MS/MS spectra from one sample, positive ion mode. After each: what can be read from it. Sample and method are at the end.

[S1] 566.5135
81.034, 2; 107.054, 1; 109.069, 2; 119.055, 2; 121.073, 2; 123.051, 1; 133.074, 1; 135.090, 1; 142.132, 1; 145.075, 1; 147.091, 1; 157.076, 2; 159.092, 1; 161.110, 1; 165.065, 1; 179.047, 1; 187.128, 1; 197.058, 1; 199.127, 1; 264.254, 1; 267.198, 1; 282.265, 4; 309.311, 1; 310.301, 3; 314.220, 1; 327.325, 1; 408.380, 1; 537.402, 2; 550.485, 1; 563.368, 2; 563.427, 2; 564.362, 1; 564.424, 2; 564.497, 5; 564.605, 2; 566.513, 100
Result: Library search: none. Formula: undetermined. By mass alone: 81.034 C5H5O+. Observed at 514 s.

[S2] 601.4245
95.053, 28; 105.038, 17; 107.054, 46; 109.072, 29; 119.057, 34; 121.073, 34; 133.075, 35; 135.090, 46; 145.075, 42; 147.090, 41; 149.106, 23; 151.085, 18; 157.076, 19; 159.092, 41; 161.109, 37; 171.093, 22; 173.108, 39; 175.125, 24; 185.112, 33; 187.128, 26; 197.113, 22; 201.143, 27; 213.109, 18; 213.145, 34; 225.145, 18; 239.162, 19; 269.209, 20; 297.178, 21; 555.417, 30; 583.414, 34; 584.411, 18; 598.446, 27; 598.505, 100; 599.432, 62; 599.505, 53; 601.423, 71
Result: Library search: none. Formula: undetermined. Mass differences fit H2O to 583.414, CH2O2 to 555.417. Observed at 517 s.

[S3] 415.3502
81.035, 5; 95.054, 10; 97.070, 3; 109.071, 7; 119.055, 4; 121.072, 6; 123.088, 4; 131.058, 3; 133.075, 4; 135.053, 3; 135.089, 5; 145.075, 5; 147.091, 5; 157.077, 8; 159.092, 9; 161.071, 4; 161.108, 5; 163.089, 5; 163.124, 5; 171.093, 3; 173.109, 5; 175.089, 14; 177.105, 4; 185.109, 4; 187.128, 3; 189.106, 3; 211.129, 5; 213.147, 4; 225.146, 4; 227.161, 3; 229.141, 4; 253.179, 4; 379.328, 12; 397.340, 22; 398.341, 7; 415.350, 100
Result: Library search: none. Formula: undetermined. Mass differences fit H2O to 397.340, 2 H2O to 379.328. Observed at 517 s.

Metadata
Source: Sarcophyton glaucum
Acquired on: maXis
Study design: Extracts of soft corals collected around an island in Indonesia were profiled by LC-MS/MS for molecular networking of diterpenoids such as cembranes. Samples are individual coral colonies plus reference samples, with no experimental intervention.
Run details: material: soft coral, dried; extract: dichloromethane-methanol (1:1); setting: marine, 5-30 m depth; method: C18 reverse phase, ESI positive, maXis
Project: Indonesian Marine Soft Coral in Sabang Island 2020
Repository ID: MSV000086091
